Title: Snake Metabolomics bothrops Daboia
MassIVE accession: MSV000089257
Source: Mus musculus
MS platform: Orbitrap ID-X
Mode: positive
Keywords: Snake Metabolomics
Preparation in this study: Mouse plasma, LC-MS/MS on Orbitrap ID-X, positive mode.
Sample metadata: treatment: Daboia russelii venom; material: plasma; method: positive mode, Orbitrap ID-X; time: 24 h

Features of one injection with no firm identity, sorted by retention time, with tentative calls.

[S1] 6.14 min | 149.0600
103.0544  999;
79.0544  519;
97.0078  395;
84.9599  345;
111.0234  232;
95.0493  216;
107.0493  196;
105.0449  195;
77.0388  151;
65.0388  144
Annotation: Likely formula C9H8O2 ([M+H]+, ion C9H9O2+).
Peak formulas, by exact mass: 107.0493 = C7H7O+; 103.0544 = C8H7+; 95.0493 = C6H7O+; 79.0544 = C6H7+; 77.0388 = C6H5+; 65.0388 = C5H5+

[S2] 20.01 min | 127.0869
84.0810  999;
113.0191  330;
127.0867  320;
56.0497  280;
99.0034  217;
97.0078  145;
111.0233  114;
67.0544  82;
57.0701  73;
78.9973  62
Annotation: Likely formula C6H10N2O ([M+H]+, ion C6H11N2O+).
Chance of each structure for C6H10N2O [M+H]+: C=CC1NC(=O)NC1C (in silico) 14%; 4-ethyl-5,6-dihydro-1H-pyrimidin-2-one, CCC1=NC(=O)NCC1 11%; 5-ethyl-3,4-dihydro-1H-pyrimidin-2-one, CCC1=CNC(=O)NC1 6%; 5,6-dimethyl-3,4-dihydro-1H-pyrimidin-2-one, CC1=C(C)NC(=O)NC1 4%; 3,3a,4,5,6,6a-hexahydro-1H-cyclopenta[d]imidazol-2-one, O=C1NC2CCCC2N1 3%; other 62%
Peak formulas, by exact mass: 127.0867 = precursor; 84.0810 = C5H10N+; 67.0544 = C5H7+; 57.0701 = C4H9+; 56.0497 = C3H6N+

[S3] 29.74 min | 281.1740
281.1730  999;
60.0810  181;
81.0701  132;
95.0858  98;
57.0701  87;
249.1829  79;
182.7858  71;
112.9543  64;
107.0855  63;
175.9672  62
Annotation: Ion formula probably C14H26NaO4+. A better scan would help confirm this.

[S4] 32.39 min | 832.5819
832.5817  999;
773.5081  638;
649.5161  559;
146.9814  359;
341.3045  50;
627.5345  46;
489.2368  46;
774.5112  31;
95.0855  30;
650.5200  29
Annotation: Likely formula C46H84NO8P ([M+Na]+, ion C46H84NNaO8P+). Class: Glycerophospholipids.
Peak formulas, by exact mass: 832.5817 = precursor; 773.5081 = C43H75NaO8P+; 489.2368 = C25H39NaO6P+; 341.3045 = C21H41O3+; 146.9814 = C2H5NaO4P+; 95.0855 = C7H11+

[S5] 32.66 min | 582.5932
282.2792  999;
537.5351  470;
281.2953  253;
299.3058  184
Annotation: Tentatively N-[2-(hexadecanoylamino)ethyl]octadecanamide, CCCCCCCCCCCCCCCCCC(=O)NCCNC(=O)CCCCCCCCCCCCCCC or a related isomer (C36H72N2O2, [M+NH4]+).
Chance of each structure for C36H72N2O2 [M+NH4]+: N-[2-(hexadecanoylamino)ethyl]octadecanamide, CCCCCCCCCCCCCCCCCC(=O)NCCNC(=O)CCCCCCCCCCCCCCC 64%; other 36%
Peak formulas, by exact mass: 537.5351 = C34H69N2O2+; 299.3058 = C18H39N2O+; 282.2792 = C18H36NO+; 281.2953 = C18H37N2+

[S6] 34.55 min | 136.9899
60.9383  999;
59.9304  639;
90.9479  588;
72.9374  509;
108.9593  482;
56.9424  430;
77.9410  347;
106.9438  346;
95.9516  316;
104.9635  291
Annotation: Reads as inorganic or metal-containing ion.
